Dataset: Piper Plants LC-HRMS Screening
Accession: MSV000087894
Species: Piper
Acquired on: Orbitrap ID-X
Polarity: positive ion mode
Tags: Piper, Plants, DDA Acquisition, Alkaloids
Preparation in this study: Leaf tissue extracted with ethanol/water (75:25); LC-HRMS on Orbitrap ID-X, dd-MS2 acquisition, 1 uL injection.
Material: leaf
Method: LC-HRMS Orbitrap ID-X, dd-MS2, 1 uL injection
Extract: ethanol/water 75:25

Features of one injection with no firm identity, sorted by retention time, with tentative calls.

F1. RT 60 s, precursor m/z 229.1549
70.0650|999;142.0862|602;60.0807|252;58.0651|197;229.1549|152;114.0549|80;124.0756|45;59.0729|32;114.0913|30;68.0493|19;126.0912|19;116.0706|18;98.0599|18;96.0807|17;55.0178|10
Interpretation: Tentatively Tmap, CC(C(=O)N1CCCC1C(=O)[O-])[N+](C)(C)C (C11H21N2O3, [M]+). Likely class: Carboxylic acids and derivatives. Estimated probability 0.70.
Fragment ions: m/z 229.1549 C11H21N2O3+ precursor; m/z 142.0862 C7H12NO2+ (loss of C4H9NO); m/z 124.0756 C7H10NO+; m/z 114.0549 C5H8NO2+; m/z 70.0650 C4H8N+; m/z 60.0807 C3H10N+; m/z 58.0651 C3H8N+
Candidates for C11H20N2O3 [M]+, with the chance of each: Tmap, CC(C(=O)N1CCCC1C(=O)[O-])[N+](C)(C)C 0.70; not listed 0.30

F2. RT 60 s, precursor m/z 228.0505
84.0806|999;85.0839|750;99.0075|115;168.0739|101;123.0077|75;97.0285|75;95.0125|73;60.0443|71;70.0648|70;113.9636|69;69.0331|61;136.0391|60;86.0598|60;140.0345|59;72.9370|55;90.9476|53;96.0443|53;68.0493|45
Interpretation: Tentative composition C9H10NO6+.

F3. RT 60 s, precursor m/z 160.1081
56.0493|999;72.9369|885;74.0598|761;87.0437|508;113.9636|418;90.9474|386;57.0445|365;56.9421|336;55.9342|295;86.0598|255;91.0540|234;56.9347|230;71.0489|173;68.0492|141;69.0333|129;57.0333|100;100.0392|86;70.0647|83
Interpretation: Likely formula C6H13N3O2 ([M+H]+, ion C6H14N3O2+). A better scan would help confirm this. Estimated probability 0.89.
Fragment ions: m/z 100.0392 C4H6NO2+ (loss of C2H8N2); m/z 87.0437 C4H7O2+ (loss of C2H7N3); m/z 86.0598 C4H8NO+ (loss of C2H6N2O); m/z 74.0598 C3H8NO+ (loss of C3H6N2O); m/z 71.0489 C4H7O+ (loss of C2H7N3O); m/z 70.0647 C4H8N+ (loss of C2H6N2O2); m/z 69.0333 C4H5O+ (loss of C2H9N3O); m/z 68.0492 C4H6N+ (loss of C2H8N2O2); m/z 57.0445 C2H5N2+; m/z 57.0333 C3H5O+; m/z 56.0493 C3H6N+
Candidates for C6H13N3O2 [M+H]+, with the chance of each: 4-[(N'-methylcarbamimidoyl)amino]butanoic acid, CN=C(N)NCCCC(=O)O 0.25; not listed 0.75
